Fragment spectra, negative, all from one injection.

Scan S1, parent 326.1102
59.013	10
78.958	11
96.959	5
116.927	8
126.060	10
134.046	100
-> By mass alone: 59.013 C2H3O2-.

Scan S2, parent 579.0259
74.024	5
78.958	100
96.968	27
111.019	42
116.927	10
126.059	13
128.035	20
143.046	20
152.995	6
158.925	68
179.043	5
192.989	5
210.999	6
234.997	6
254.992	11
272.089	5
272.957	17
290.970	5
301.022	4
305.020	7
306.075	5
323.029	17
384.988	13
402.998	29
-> Tentatively Uridine 5'-diphosphoglucuronic acid, O=C(O)C1OC(OP(=O)(O)OP(=O)(O)OCC2OC(n3ccc(=O)[nH]c3=O)C(O)C2O)C(O)C(O)C1O or a related isomer (C15H22N2O18P2, [M-H]-). Class: Pyrimidine nucleotides. Estimated probability 0.53.
Structure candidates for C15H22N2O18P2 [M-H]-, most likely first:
0.32 Uridine 5'-diphosphoglucuronic acid, O=C(O)C1OC(OP(=O)(O)OP(=O)(O)OCC2OC(n3ccc(=O)[nH]c3=O)C(O)C2O)C(O)C(O)C1O
0.09 O=C(OC1C(COP(=O)(O)OP(=O)(O)O)OC(n2ccc(=O)[nH]c2=O)C1O)C(=O)C(O)C(O)C(O)CO
0.07 O=CC(O)C(O)C(O)C(O)C(=O)OP(=O)(OCC1OC(n2ccc(=O)[nH]c2=O)C(O)C1O)OP(=O)(O)O
0.03 O=CC(O)C(O)C(O)C(OP(=O)(OCC1OC(n2ccc(=O)[nH]c2=O)C(O)C1O)OP(=O)(O)O)C(=O)O
0.49 other
Peak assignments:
74.024 C2H4NO2-
78.958 O3P-
96.968 H2O4P-
111.019 C4H3N2O2-
128.035 C5H6NO3-
143.046 C5H7N2O3-
152.995 C3H6O5P-
192.989 C5H6O6P-
210.999 C5H8O7P-
305.020 C14H10O6P-

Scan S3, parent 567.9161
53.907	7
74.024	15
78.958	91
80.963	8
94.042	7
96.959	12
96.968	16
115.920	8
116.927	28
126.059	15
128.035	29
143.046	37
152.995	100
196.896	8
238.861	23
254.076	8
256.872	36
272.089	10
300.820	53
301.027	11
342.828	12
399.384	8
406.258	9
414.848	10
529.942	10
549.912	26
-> By mass alone: 128.035 C5H6NO3-, 74.024 C2H4NO2-.

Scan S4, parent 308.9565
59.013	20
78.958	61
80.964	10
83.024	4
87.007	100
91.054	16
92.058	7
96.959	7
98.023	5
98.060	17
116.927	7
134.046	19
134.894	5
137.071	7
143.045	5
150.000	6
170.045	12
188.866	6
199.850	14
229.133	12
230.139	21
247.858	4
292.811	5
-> By mass alone: 91.054 C7H7-.

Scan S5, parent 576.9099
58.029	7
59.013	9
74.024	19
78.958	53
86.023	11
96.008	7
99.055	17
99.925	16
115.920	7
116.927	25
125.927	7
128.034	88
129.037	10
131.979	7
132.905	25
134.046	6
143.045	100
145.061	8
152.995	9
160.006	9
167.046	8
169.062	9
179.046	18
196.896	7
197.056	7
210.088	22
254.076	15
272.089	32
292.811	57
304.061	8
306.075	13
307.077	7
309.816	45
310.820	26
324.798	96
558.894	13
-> By mass alone: 145.061 C5H9N2O3-, 143.045 C5H7N2O3-, 128.034 C5H6NO3-, 99.055 C4H7N2O-, 96.008 C4H2NO2-, 86.023 C3H4NO2-, 74.024 C2H4NO2-, 59.013 C2H3O2-.

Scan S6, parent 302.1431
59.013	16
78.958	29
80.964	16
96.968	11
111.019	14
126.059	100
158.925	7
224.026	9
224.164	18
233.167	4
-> Ion C14H24NO4S-, likely [M-H]- of C14H25NO4S; structure open.

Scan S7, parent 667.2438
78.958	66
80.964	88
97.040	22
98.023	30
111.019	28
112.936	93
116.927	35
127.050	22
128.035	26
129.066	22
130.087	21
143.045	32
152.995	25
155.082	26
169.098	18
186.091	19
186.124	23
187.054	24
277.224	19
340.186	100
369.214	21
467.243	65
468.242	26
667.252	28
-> By mass alone: 155.082 C7H11N2O2-, 143.045 C5H7N2O3-, 130.087 C6H12NO2-, 129.066 C5H9N2O2-, 128.035 C5H6NO3-, 127.050 C5H7N2O2-, 111.019 C4H3N2O2-, 97.040 C4H5N2O-.

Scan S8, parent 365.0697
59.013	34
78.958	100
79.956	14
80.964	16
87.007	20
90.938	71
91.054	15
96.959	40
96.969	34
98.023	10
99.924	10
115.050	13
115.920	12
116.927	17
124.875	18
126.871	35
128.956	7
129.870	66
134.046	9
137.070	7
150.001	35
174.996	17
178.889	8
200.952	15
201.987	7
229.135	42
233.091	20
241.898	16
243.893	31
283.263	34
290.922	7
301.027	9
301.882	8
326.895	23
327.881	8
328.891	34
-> Reads as inorganic or metal-containing ion. Estimated probability 0.65.

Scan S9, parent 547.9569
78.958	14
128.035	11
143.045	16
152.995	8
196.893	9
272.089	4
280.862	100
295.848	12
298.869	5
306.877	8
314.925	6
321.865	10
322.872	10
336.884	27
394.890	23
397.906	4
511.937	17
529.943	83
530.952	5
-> Reads as inorganic or metal-containing ion. Estimated probability 0.80.

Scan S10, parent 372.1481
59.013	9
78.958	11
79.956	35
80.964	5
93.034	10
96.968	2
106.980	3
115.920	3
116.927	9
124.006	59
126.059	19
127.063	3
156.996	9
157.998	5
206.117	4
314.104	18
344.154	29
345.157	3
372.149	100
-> By mass alone: 93.034 C6H5O-, 59.013 C2H3O2-.

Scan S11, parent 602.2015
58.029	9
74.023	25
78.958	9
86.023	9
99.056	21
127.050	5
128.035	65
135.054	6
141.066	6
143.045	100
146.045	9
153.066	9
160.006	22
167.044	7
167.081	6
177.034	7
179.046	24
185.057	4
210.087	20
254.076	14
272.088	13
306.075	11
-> Ion C25H36N3O12S-, likely [M-H]- of C25H37N3O12S; structure open. Class: Carboxylic acids and derivatives. Estimated probability 0.85.
Structure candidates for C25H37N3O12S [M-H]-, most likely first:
0.10 DON-10-glutathione, CC1C(=O)C(O)C2(CO)C(OC3C(O)CC2(C)C32CO2)C1SCC(NC(=O)CCC(N)C(=O)O)C(=O)NCC(=O)O
0.90 other
Peak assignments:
58.029 C2H4NO-
74.023 C2H4NO2-
86.023 C3H4NO2-
99.056 C4H7N2O-
127.050 C5H7N2O2-
128.035 C5H6NO3-
141.066 C6H9N2O2-
143.045 C5H7N2O3-
146.045 C5H8NO4-
153.066 C7H9N2O2-
160.006 C5H6NO3S-
167.044 C7H7N2O3-
167.081 C8H11N2O2-
179.046 C8H7N2O3-
210.087 C9H12N3O3-
254.076 C10H12N3O5-
272.088 C12H16O7-•

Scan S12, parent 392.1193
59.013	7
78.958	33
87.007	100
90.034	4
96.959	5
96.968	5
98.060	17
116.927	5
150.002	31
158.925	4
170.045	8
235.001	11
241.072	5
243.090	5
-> Ion C15H22NO11-, likely [M-H]- of C15H23NO11; structure open. Estimated probability 0.83.
Structure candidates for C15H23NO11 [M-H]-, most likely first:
0.08 CC(=O)NC1C(O)CC(O)(C(=O)O)OC1C(O)C(COC(C)=O)OC(C)=O
0.07 CC(=O)NC1C(O)CC(O)(C(=O)O)OC1C(OC(C)=O)C(O)COC(C)=O
0.85 other
Peak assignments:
59.013 C2H3O2-
87.007 C3H3O3-
90.034 C6H4N-
98.060 C5H8NO-
170.045 C7H8NO4-

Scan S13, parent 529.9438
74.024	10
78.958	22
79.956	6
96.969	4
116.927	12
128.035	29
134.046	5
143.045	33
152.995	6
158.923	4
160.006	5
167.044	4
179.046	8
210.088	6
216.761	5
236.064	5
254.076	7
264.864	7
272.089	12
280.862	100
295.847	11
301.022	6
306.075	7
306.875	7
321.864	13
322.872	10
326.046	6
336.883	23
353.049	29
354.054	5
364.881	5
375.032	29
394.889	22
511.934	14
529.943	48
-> Reads as inorganic or metal-containing ion. Estimated probability 0.80.

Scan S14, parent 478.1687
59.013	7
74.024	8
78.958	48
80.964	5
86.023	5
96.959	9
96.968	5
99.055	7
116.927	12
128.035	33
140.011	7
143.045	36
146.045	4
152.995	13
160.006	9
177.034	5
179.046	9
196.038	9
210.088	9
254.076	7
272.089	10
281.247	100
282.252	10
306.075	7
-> By mass alone: 143.045 C5H7N2O3-, 128.035 C5H6NO3-, 99.055 C4H7N2O-, 86.023 C3H4NO2-, 74.024 C2H4NO2-, 59.013 C2H3O2-.

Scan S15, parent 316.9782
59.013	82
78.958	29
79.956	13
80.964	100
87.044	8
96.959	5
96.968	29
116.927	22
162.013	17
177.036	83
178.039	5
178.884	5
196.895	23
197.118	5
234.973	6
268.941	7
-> By mass alone: 87.044 C4H7O2-, 59.013 C2H3O2-.

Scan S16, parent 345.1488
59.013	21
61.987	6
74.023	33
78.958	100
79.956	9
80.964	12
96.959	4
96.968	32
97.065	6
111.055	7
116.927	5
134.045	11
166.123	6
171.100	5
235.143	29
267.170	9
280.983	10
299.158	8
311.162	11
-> By mass alone: 166.123 C10H16NO-, 111.055 C5H7N2O-, 59.013 C2H3O2-.

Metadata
Study organism: Rattus norvegicus
Mass spectrometer: Thermo Q Exactive HF-X Orbitrap
Preparation in this study: Cells washed with PBS, quenched in methanol, extracted with methanol:water 4:1 by freeze-thaw, reconstituted in methanol:water 7:3. HSS T3 reversed-phase UPLC, Q Exactive HF-X, positive and negative ESI, full scan m/z 75-1000 with data-dependent MS2.
This injection: method: negative ion mode, reversed phase HSS T3; chromatography: Reversed phase; ACQUITY UPLC HSS T3 (100 x 2.1mm,1.8um); material: Rat H9C2 cell line
Title: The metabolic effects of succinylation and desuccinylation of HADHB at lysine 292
